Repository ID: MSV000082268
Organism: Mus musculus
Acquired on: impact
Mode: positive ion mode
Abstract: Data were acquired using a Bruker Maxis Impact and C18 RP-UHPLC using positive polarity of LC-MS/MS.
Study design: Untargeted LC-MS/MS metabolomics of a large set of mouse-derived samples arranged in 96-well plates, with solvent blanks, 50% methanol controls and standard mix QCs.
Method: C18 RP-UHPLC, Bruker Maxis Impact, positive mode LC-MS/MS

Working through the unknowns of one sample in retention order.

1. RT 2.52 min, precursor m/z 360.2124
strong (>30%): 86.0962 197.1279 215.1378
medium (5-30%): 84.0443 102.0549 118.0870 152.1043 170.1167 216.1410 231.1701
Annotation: Tentatively Glu-Ile-Val, CCC(C)C(NC(=O)C(N)CCC(=O)O)C(=O)NC(C(=O)O)C(C)C or a related isomer (C16H29N3O6, [M+H]+). Likely class: Polypeptides.
Assigned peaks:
m/z 84.0443 C4H6NO+
m/z 86.0962 C5H12N+
m/z 102.0549 C4H8NO2+
m/z 170.1167 C9H16NO2+
m/z 197.1279 C10H17N2O2+
m/z 215.1378 C10H19N2O3+
m/z 231.1701 C11H23N2O3+
Chance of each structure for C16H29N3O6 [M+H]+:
Glu-Ile-Val, CCC(C)C(NC(=O)C(N)CCC(=O)O)C(=O)NC(C(=O)O)C(C)C: 0.34
Glu-Leu-Val, CC(C)CC(NC(=O)C(N)CCC(=O)O)C(=O)NC(C(=O)O)C(C)C: 0.09
not listed: 0.57

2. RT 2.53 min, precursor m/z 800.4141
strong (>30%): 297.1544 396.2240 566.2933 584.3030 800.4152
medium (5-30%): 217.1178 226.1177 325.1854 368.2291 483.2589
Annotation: Tentative composition C34H58N9O13+.
Assigned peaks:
m/z 226.1177 C10H16N3O3+
m/z 800.4152 precursor

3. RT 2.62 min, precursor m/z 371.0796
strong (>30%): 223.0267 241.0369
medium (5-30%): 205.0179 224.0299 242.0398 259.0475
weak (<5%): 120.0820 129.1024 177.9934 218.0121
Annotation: Reads as metal adduct ion.

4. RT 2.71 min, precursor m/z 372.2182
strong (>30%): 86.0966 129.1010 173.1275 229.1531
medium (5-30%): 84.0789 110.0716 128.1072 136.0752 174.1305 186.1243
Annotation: Fragments with one fitting formula: 136.0752 C8H10NO+, 86.0966 C5H12N+.

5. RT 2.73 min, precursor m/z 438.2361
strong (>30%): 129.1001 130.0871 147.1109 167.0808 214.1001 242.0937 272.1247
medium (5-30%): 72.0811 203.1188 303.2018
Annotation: Fragments with one fitting formula: 72.0811 C4H10N+.

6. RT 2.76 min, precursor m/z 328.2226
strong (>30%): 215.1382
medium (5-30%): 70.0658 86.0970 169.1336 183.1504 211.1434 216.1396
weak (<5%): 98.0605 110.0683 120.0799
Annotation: Tentatively CCC(C)C(NC(=O)C1CCCN1C(=O)C(N)C(C)C)C(=O)O or a related isomer (C16H29N3O4, [M+H]+). A better scan would help confirm this.
Assigned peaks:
m/z 211.1434 C11H19N2O2+
m/z 215.1382 C10H19N2O3+
Chance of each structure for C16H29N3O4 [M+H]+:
Ile-Pro-Val, CCC(C)C(N)C(=O)N1CCCC1C(=O)NC(C(=O)O)C(C)C: 0.23
Leu-Pro-Val, CC(C)CC(N)C(=O)N1CCCC1C(=O)NC(C(=O)O)C(C)C: 0.11
Diprotin B, CC(C)CC(NC(=O)C1CCCN1C(=O)C(N)C(C)C)C(=O)O: 0.06
CCC(C)C(NC(=O)C1CCCN1C(=O)C(N)C(C)C)C(=O)O: 0.05
not listed: 0.55

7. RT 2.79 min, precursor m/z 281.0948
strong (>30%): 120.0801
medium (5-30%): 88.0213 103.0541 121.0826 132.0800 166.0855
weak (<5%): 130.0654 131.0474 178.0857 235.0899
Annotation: [M+H]+ of C13H16N2O3S; probably 3-phenyl-2-(1,3-thiazolidine-4-carbonylamino)propanoic acid, O=C(O)C(Cc1ccccc1)NC(=O)C1CSCN1 or a near isomer. Likely class: Carboxylic acids and derivatives.
Assigned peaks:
m/z 88.0213 C3H6NS+
m/z 103.0541 C8H7+
m/z 120.0801 C8H10N+
m/z 132.0800 C9H10N+
m/z 166.0855 C9H12NO2+
Chance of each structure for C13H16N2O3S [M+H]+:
3-phenyl-2-(1,3-thiazolidine-4-carbonylamino)propanoic acid, O=C(O)C(Cc1ccccc1)NC(=O)C1CSCN1: 0.72
not listed: 0.28

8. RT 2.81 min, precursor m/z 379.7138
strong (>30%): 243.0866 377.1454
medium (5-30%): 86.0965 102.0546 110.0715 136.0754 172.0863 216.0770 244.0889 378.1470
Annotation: Fragments with one fitting formula: 136.0754 C8H10NO+, 102.0546 C4H8NO2+, 86.0965 C5H12N+.

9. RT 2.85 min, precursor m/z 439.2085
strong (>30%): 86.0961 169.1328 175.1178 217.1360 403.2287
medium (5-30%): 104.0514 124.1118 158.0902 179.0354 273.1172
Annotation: Losses from the precursor: HCl to 403.2287. Fragments with one fitting formula: 169.1328 C9H17N2O+, 124.1118 C8H14N+, 86.0961 C5H12N+.

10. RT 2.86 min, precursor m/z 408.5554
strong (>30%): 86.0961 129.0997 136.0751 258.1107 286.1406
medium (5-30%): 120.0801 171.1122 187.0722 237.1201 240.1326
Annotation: Fragments with one fitting formula: 136.0751 C8H10NO+, 120.0801 C8H10N+, 86.0961 C5H12N+.

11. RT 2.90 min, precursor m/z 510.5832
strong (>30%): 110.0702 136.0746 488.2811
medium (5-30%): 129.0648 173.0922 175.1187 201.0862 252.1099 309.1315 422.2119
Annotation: Fragments with one fitting formula: 129.0648 C5H9N2O2+, 110.0702 C5H8N3+.

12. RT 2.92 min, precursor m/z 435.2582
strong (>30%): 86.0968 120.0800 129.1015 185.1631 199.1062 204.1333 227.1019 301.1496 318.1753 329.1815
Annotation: Fragments with one fitting formula: 120.0800 C8H10N+, 86.0968 C5H12N+.

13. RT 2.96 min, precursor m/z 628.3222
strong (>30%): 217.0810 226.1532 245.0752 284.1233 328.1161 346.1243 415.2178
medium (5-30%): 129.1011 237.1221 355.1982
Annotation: No annotation.

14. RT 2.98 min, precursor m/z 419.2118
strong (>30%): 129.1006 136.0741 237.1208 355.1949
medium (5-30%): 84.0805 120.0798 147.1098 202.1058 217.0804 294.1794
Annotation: Losses from the precursor: CH2O2 + H2O to 355.1949. Fragments with one fitting formula: 120.0798 C8H10N+, 84.0805 C5H10N+.

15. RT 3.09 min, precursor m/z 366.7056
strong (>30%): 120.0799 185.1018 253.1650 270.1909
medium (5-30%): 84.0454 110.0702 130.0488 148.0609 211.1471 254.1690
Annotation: Fragments with one fitting formula: 130.0488 C5H8NO3+, 120.0799 C8H10N+, 110.0702 C5H8N3+.

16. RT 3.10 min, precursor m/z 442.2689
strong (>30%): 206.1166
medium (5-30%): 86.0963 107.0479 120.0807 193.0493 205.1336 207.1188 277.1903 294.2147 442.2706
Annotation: C25H36N3O4+; most likely C25H35N3O4 as [M+H]+. No structure assigned. Likely class: Phenols.
Assigned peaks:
m/z 86.0963 C5H12N+
m/z 107.0479 C7H7O+
m/z 120.0807 C8H10N+
m/z 193.0493 C10H9O4+
m/z 206.1166 C12H16NO2+
m/z 277.1903 C16H25N2O2+
m/z 294.2147 C16H28N3O2+
m/z 442.2706 precursor
Chance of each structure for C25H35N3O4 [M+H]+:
NCCCCN(CCCNC(=O)CCc1ccc(O)cc1)C(=O)CCc1ccc(O)cc1 (in silico): 0.11
O=C(CCc1ccc(O)cc1)NCCCCNCCCNC(=O)CCc1ccc(O)cc1 (in silico): 0.05
not listed: 0.84

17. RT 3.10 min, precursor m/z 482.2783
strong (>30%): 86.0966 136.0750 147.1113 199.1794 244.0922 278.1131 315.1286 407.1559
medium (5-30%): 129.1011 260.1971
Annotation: Fragments with one fitting formula: 147.1113 C6H15N2O2+, 136.0750 C8H10NO+, 86.0966 C5H12N+.

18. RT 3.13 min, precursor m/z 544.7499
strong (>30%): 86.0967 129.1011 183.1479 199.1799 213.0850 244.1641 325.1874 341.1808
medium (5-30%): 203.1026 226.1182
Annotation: Fragments with one fitting formula: 86.0967 C5H12N+.

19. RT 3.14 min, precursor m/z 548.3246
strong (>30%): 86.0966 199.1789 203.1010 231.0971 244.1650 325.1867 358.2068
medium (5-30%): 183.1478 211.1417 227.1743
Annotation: Tentative composition C27H50NO8S+. This spectrum alone may not be enough to confirm it. Much of the strong signal is not assigned to this ion.

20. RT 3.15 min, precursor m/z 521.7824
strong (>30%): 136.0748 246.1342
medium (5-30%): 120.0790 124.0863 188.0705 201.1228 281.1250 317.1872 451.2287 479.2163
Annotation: Unassigned.

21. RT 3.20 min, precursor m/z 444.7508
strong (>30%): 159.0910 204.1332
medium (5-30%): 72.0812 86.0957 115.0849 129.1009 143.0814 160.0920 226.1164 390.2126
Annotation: Fragments with one fitting formula: 159.0910 C10H11N2+, 86.0957 C5H12N+, 72.0812 C4H10N+.

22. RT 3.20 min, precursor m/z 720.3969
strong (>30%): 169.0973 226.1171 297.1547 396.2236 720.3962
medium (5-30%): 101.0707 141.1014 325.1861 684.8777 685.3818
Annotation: Fragments with one fitting formula: 101.0707 C4H9N2O+.

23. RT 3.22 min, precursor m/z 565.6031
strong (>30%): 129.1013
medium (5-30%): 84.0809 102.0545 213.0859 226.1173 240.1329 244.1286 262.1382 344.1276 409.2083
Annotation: Fragments with one fitting formula: 102.0545 C4H8NO2+, 84.0809 C5H10N+.

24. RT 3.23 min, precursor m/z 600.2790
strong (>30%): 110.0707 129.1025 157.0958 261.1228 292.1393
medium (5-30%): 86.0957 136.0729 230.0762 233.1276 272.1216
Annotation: Fragments with one fitting formula: 86.0957 C5H12N+.

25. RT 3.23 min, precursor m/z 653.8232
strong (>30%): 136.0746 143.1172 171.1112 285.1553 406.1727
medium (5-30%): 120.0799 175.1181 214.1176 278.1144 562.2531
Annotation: Fragments with one fitting formula: 143.1172 C7H15N2O+, 120.0799 C8H10N+.

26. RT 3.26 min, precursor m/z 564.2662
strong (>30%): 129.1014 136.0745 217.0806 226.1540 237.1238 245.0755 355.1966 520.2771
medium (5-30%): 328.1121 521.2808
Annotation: Unknown.

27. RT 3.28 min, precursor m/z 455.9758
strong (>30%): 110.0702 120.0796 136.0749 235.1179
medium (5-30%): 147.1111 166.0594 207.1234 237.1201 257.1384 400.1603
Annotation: Fragments with one fitting formula: 147.1111 C6H15N2O2+, 120.0796 C8H10N+, 110.0702 C5H8N3+.

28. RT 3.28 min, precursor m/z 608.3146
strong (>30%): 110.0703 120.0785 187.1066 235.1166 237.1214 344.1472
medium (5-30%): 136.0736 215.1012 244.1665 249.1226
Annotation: Fragments with one fitting formula: 110.0703 C5H8N3+.

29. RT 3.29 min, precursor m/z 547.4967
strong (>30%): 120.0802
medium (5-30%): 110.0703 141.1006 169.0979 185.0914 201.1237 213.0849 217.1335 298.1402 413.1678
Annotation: Fragments with one fitting formula: 120.0802 C8H10N+, 110.0703 C5H8N3+.

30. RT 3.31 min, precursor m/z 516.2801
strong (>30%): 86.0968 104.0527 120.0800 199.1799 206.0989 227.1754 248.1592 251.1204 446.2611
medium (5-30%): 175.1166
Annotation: Fragments with one fitting formula: 120.0800 C8H10N+, 86.0968 C5H12N+.

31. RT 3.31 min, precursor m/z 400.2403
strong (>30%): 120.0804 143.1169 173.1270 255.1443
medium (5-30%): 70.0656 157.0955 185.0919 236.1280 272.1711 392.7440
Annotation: Fragments with one fitting formula: 120.0804 C8H10N+, 70.0656 C4H8N+.

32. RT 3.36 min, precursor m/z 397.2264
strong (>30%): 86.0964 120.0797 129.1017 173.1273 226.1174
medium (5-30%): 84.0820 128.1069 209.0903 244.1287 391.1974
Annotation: Fragments with one fitting formula: 129.1017 C6H13N2O+, 128.1069 C7H14NO+, 120.0797 C8H10N+, 86.0964 C5H12N+.

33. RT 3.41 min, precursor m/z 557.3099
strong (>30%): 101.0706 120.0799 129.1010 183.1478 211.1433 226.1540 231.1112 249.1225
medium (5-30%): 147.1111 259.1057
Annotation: Fragments with one fitting formula: 147.1111 C6H15N2O2+, 120.0799 C8H10N+, 101.0706 C4H9N2O+.

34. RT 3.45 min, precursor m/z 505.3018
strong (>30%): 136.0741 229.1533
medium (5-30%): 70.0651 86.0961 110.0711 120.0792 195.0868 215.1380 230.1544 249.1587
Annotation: Tentatively CCC(C)C(NC(=O)C1CCCN1C(=O)C(NC(=O)C(N)Cc1ccc(O)cc1)C(C)CC)C(=O)O or a related isomer (C26H40N4O6, [M+H]+).
Assigned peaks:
m/z 70.0651 C4H8N+
m/z 86.0961 C5H12N+
m/z 110.0711 C5H8N3+
m/z 120.0792 C8H10N+
m/z 136.0741 C8H10NO+
m/z 195.0868 C8H11N4O2+
m/z 215.1380 C10H19N2O3+
m/z 229.1533 C11H21N2O3+
m/z 249.1587 C14H21N2O2+
Chance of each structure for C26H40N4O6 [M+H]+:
CCC(C)C(NC(=O)C1CCCN1C(=O)C(NC(=O)C(N)Cc1ccc(O)cc1)C(C)CC)C(=O)O: 0.38
CCC(C)C(NC(=O)C1CCCN1C(=O)C(CC(C)C)NC(=O)C(N)Cc1ccc(O)cc1)C(=O)O (in silico): 0.03
CCC(C)C(NC(=O)C(N)Cc1ccc(O)cc1)C(=O)N1CCCC1C(=O)NC(CC(C)C)C(=O)O (in silico): 0.03
not listed: 0.56
